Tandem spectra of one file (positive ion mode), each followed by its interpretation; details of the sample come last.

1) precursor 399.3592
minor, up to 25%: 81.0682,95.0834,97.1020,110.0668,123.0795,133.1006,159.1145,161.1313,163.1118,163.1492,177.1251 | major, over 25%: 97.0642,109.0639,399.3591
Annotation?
C28H47O+; most likely C28H46O as [M+H]+. No structure assigned. Class: Steroids and steroid derivatives. A better scan would help confirm this. Retention time: 10.5 min.
Candidates for C28H46O [M+H]+, with the chance of each: 43% campest-4-en-3-one, CC(C)C(C)CCC(C)C1CCC2C3CCC4=CC(=O)CCC4(C)C3CCC12C | 9% CCC(C)CCCC(C)C1CCC2C3CCC4=CC(=O)CCC4(C)C3CCC12C | 4% CCC(CCCC1CCC2C3CCC4=CC(=O)CCC4(C)C3CCC12C)C(C)C | 4% CC(C)CCCC(C)C1CCC2C3C(C)CC4=CC(=O)CCC4(C)C3CCC12C | 4% CC(C)CCCC(C)C1CCC2C3CC(C)C4=CC(=O)CCC4(C)C3CCC12C | 36% other

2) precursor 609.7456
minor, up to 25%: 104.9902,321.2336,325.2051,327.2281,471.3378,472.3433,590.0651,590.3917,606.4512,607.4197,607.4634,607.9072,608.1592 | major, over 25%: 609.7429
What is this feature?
Reads as inorganic or metal-containing ion. A better scan would help confirm this. Retention time: 10.4 min.

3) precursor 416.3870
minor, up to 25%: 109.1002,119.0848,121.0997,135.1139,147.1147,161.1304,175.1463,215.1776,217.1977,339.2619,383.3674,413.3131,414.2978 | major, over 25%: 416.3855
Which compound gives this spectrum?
Tentative composition C28H50NO+. This ion alone may not settle the call. Retention time: 10.5 min.

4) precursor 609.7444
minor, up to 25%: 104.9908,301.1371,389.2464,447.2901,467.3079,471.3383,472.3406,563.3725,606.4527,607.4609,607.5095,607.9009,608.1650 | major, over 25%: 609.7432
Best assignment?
Reads as inorganic or metal-containing ion. A better scan would help confirm this. Retention time: 10.4 min.

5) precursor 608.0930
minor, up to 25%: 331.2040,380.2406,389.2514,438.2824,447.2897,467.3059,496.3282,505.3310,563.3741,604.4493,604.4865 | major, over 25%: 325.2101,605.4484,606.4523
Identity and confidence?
Reads as inorganic or metal-containing ion. A better scan would help confirm this. Retention time: 10.5 min.

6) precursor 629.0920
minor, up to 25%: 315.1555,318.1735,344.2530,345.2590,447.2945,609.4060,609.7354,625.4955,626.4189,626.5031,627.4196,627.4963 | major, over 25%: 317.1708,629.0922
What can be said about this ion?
Reads as inorganic or metal-containing ion. A better scan would help confirm this. Retention time: 10.6 min.

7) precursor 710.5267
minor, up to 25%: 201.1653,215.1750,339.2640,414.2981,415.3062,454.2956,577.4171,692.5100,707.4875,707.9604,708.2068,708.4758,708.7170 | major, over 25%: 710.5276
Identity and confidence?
Tentatively CCCCCCCCCCCCCCCC(=O)OC1CCC2(C)C(CCC3C2CC(O)C2(C)C(C(C)CCC(=O)NCC(=O)O)CCC32)C1 or a related isomer (C42H73NO6, [M+Na]+). Class: Steroids and steroid derivatives. This ion alone may not settle the call. Retention time: 10.5 min.

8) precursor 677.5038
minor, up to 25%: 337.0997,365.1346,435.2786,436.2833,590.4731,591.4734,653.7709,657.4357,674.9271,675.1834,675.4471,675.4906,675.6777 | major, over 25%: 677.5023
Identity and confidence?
Candidate ion formulas, none certain: C40H69O8+, score 0.38. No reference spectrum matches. Retention time: 10.3 min.

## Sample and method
Source: Homo sapiens
Acquired on: impact
Study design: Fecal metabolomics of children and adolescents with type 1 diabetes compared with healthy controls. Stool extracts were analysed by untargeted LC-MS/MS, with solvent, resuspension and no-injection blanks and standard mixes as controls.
Clinical group: type 1 diabetes
Material: feces
Extract: methanol-water (1:1)
Method: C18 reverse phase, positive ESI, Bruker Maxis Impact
Study: SEED Grants - - Fecal
